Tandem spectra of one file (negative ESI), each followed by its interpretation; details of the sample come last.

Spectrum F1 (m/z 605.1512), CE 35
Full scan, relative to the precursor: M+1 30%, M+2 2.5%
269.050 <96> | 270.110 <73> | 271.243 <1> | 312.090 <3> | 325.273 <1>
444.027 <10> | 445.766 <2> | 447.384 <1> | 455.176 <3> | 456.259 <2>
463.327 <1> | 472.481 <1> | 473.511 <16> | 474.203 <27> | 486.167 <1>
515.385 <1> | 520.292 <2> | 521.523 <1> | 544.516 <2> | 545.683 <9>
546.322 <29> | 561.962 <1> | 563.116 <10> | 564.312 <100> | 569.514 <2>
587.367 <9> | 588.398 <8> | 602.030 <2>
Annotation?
Ion formula probably C28H29O15-. Some main peaks are unassigned, so the spectrum may be mixed. Retention 96.8 min.

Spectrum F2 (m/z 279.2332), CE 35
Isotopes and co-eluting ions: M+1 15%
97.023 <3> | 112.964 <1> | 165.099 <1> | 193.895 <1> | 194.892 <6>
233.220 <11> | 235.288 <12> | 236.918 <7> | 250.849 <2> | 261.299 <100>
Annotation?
Ion formula probably C18H31O2-. This scan alone may not settle the call. Some main peaks are unassigned, so the spectrum may be mixed. Retention 97.1 min.

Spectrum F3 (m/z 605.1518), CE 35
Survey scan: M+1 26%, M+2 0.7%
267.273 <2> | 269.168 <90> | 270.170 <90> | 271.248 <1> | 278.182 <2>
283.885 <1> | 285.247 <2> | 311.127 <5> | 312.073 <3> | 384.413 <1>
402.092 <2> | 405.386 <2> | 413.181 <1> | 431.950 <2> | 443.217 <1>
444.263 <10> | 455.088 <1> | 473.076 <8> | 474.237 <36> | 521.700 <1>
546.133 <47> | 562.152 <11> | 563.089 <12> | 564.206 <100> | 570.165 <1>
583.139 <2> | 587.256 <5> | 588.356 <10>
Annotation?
Ion formula probably C28H29O15-. This scan alone may not settle the call. Some main peaks are unassigned, so the spectrum may be mixed. Retention 97.0 min.

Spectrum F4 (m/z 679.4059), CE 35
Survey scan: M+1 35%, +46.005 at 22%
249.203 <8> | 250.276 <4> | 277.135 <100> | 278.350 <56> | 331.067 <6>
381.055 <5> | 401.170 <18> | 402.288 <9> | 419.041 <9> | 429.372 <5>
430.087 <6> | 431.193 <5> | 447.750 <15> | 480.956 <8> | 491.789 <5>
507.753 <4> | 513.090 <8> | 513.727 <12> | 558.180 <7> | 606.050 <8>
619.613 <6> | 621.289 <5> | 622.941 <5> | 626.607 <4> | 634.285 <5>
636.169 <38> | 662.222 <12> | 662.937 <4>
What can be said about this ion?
Ion formula probably C37H59O11-. Some main peaks are unassigned, so the spectrum may be mixed. Retention 97.1 min.

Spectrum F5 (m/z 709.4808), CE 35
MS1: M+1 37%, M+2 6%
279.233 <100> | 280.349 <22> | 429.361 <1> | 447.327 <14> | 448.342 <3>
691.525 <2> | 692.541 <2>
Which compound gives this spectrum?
[M-H]- of C40H71O8P; probably CCCCCC=CCC=CCCCCCCCC(=O)OCC(COP(=O)(O)OC)OC(=O)CCCCCCCC=CCC=CCCCCC or a near isomer. (p = 0.75). Retention 97.0 min.
Possible structures for C40H71O8P [M-H]- (probability): CCCCC=CCC=CCCCCCCCC(=O)OCC(COP(=O)(O)OCC)OC(=O)CCCCCCCC=CCC=CCCCCC (12%); CCCCCC=CCC=CCCCCCCCC(=O)OCC(COP(=O)(O)OC)OC(=O)CCCCCCCC=CCC=CCCCCC (6%); CCCC=CCC=CCCCCCCCC(=O)OCC(COP(=O)(O)OCCC)OC(=O)CCCCCCCC=CCC=CCCCCC (4%); other (78%)
Assigned peaks: 279.233: C18H31O2-

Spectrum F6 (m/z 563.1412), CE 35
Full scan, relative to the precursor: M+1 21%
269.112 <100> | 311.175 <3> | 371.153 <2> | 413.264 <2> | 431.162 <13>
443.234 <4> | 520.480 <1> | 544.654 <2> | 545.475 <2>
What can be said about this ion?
The ion is C26H27O14-. This scan alone may not settle the call. Some main peaks are unassigned, so the spectrum may be mixed. Retention 97.0 min.

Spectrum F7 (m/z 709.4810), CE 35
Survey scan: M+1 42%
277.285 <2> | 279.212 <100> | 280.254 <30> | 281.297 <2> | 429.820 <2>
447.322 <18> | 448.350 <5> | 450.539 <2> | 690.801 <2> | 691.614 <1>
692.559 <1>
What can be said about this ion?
[M-H]- of C40H71O8P; a weak lead is CCCCCC=CCC=CCCCCCCCC(=O)OCC(COP(=O)(O)OC)OC(=O)CCCCCCCC=CCC=CCCCCC or something close to it. This scan alone may not settle the call. (p = 0.70). Retention 97.1 min.
Possible structures for C40H71O8P [M-H]- (probability): CCCCC=CCC=CCCCCCCCC(=O)OCC(COP(=O)(O)OCC)OC(=O)CCCCCCCC=CCC=CCCCCC (7%); CCCCCC=CCC=CCCCCCCCC(=O)OCC(COP(=O)(O)OC)OC(=O)CCCCCCCC=CCC=CCCCCC (4%); other (89%)
Assigned peaks: 279.212: C21H27-

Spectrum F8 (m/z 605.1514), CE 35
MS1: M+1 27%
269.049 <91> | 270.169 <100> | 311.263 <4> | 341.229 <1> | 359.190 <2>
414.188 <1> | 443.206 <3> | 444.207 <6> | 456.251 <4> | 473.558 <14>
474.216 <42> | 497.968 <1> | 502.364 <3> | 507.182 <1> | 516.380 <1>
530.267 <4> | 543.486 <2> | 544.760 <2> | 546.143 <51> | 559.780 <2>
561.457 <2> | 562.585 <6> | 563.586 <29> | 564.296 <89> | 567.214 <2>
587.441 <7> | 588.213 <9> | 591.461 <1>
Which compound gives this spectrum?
Ion formula probably C28H29O15-. This scan alone may not settle the call. Some main peaks are unassigned, so the spectrum may be mixed. Retention 97.2 min.

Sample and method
Listed for the study as a whole: Petroselinum crispum, blank sample
Acquired on: LTQ-FT (Thermo Fisher Scientific)
Sample: cultivar: Paramount; tissue: shoot; treatment: greenhouse grown, 15N labeled; organism: Petroselinum crispum
Title: LC-MS analysis of parsley
